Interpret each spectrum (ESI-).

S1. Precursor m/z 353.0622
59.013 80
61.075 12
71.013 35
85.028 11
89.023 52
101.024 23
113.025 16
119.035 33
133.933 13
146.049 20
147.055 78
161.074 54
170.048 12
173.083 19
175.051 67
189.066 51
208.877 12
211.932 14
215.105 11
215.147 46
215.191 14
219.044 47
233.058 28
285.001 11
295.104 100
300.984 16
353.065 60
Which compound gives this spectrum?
Not annotated. The spectrum may be mixed. RT = 4.9 min CE 40.

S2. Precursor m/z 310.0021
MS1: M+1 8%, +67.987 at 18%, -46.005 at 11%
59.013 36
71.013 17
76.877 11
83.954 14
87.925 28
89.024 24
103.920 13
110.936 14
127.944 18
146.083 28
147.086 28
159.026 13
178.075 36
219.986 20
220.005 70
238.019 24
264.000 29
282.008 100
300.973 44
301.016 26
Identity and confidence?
No annotation. RT = 4.9 min CE 40.

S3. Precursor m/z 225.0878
59.013 5 C2H3O2-
71.013 4 C3H3O2-
82.029 21 C4H4NO-
89.023 10 C3H5O3-
92.995 11
111.005 11
120.991 5
121.029 40 C7H5O2-
123.008 17
130.993 5
138.031 42 C7H6O3-•
140.998 6
142.992 11
151.003 12
153.055 100 C8H9O3- (loss of C2H4N2O)
161.004 4
166.027 5
179.057 4
181.098 35 C9H13N2O2- (loss of CO2)
204.995 7
225.089 44 C10H13N2O4- (precursor)
What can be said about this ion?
Ion formula probably C10H13N2O4-. This spectrum alone may not be enough to confirm it. (p = 0.82) The spectrum may be mixed. RT = 4.9 min CE 40.
Possible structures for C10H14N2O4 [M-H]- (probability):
Cyclo(Pro-Glu), O=C(O)CCC1NC(=O)C2CCCN2C1=O 0.35
something else 0.65

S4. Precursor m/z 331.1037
89.023 100 C3H5O3-
98.881 7
125.024 15 C6H5O3-
147.067 9
153.018 74 C7H5O4-
154.028 16
167.035 13
168.007 14
168.043 40 C8H8O4-•
169.016 8
169.052 14
180.043 12
195.068 21
205.013 8
301.002 23
331.107 27
Best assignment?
Ion formula probably C14H19O9-. (p = 0.67) The spectrum may be mixed. RT = 4.9 min CE 40.

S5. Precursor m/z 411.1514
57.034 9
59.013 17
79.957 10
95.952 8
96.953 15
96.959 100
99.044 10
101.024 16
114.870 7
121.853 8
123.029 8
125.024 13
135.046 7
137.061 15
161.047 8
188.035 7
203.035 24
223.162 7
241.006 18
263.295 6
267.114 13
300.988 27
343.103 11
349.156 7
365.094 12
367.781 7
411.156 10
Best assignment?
Ion formula probably C16H27O12-. Another ion of the same compound would help confirm this. The spectrum may be mixed. RT = 4.9 min CE 40.

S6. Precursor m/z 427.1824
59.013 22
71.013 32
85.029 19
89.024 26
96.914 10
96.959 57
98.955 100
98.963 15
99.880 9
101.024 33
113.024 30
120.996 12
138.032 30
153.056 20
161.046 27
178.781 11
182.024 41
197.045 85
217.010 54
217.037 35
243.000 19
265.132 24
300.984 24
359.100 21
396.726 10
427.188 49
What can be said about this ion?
Ion formula probably C17H31O12-. The spectrum may be mixed. RT = 4.9 min CE 40.

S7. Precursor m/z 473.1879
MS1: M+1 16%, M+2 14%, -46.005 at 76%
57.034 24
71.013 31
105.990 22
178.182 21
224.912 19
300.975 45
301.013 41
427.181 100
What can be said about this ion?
Ion formula probably C18H33O14-. Another ion of the same compound would help confirm this. RT = 4.9 min CE 40.

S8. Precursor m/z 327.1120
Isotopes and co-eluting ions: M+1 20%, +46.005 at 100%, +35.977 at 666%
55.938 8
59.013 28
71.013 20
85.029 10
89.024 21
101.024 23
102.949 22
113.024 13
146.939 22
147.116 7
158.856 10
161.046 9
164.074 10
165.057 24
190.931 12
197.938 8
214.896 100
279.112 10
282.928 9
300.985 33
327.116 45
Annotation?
Ion formula probably C12H23O8S-. This scan alone may not settle the call. Much of the strong signal is not assigned to this ion. RT = 4.9 min CE 40.

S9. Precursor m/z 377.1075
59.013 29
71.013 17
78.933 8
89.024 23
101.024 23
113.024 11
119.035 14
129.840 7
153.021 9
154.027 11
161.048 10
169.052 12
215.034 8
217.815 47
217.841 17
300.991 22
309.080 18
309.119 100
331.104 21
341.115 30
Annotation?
The ion is C15H21O11-. This scan alone may not settle the call. The spectrum may be mixed. RT = 5.0 min CE 40.

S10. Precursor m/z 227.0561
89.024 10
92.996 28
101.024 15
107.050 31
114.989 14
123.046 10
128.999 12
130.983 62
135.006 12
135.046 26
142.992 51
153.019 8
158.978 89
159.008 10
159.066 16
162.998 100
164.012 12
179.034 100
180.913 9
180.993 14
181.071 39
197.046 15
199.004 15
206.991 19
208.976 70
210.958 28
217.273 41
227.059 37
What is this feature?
Not annotated. The spectrum may be mixed. RT = 5.0 min CE 40.

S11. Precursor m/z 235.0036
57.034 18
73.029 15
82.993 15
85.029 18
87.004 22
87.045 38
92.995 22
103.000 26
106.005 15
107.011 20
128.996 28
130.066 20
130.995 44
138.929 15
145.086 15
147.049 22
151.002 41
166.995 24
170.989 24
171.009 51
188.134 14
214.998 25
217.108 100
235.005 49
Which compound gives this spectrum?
Not annotated. The spectrum may be mixed. RT = 5.0 min CE 40.

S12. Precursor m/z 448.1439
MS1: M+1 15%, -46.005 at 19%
71.013 13 C3H3O2-
87.896 7
88.052 7
146.081 35 C6H12NO3-
148.839 9
214.107 100 C10H16NO4-
214.132 21 C13H19NaO-•
240.087 20 C11H14NO5-
288.957 8
300.977 31
380.156 82
402.138 37
433.899 8
448.147 11
What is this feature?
Ion formula probably C16H27NNaO12-. Another ion of the same compound would help confirm this. (p = 0.66). RT = 5.0 min CE 40.

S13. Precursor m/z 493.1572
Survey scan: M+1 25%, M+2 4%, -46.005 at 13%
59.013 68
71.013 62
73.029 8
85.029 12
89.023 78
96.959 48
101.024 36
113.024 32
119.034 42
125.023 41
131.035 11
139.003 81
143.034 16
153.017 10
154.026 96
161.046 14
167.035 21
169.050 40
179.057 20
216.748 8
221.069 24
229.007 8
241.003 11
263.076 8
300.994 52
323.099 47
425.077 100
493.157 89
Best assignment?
Precursor loses C12H20O10 to 169.050. RT = 5.0 min CE 40.

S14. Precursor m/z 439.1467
59.013 95 C2H3O2-
71.013 100 C3H3O2-
72.992 38 C2HO3-
85.029 56 C4H5O2-
89.024 53 C3H5O3-
101.024 55 C4H5O3-
113.024 68 C5H5O3-
127.133 33
154.997 37
161.046 52
249.065 37
266.910 39
277.131 52
292.786 44
300.978 50
416.085 34
419.821 34
439.143 65 C17H27O13- (precursor)
Annotation?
Ion formula probably C17H27O13-. (p = 0.84) The spectrum may be mixed. RT = 5.0 min CE 40.
Possible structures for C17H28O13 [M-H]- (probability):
OCCC=C=C(O)OCC1OC(OC2(CO)OC(CO)C(O)C2O)C(O)C(O)C1O 0.05
CC(OCC1OC(OC2(CO)OC(CO)C(O)C2O)C(O)C(O)C1O)=C(C)C(=O)O 0.04
COC1OC(COC2OC(CO)C(O)C2O)C2(OC3OC(CO)C(O)C3O)COC12 0.03
something else 0.88

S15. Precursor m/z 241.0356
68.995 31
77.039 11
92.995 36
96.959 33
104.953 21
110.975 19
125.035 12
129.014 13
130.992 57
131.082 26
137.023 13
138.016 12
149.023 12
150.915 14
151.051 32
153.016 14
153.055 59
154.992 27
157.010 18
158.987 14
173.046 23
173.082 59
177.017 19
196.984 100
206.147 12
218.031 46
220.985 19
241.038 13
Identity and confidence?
No annotation. The spectrum may be mixed. RT = 5.0 min CE 40.

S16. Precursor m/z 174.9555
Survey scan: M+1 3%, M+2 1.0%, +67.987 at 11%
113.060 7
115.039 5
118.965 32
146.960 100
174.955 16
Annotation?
Precursor loses CO to 146.960. RT = 5.0 min CE 40.

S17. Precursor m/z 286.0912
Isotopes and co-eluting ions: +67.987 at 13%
71.013 6 C3H3O2-
71.049 7 C4H7O-
88.039 73 C3H6NO2-
138.016 6 C4H5NNaO3-
146.081 43 C6H12NO3-
218.103 100
240.085 9
286.091 17 C10H17NNaO7- (precursor)
Best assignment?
The ion is C10H17NNaO7-. Another ion of the same compound would help confirm this. (p = 0.98). RT = 5.0 min CE 40.

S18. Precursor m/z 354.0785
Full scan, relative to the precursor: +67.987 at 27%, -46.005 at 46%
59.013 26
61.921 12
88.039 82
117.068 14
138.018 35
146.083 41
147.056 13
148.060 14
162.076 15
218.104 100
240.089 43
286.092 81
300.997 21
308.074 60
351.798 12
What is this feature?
Not annotated. RT = 5.0 min CE 40.

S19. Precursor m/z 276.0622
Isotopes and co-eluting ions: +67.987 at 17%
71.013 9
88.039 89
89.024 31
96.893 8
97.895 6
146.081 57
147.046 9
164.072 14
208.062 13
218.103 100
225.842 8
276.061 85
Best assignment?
No annotation. RT = 5.0 min CE 40.

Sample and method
Organism: Triticum aestivum
Mass spectrometer: Thermo Q Exactive HF-X Orbitrap
Run details: strain: Zhengmai 7698; extract: 80% methanol; method: negative polarity, C18; material: grain; sample source: wheat grains; cultivar: ZM7698
Dataset: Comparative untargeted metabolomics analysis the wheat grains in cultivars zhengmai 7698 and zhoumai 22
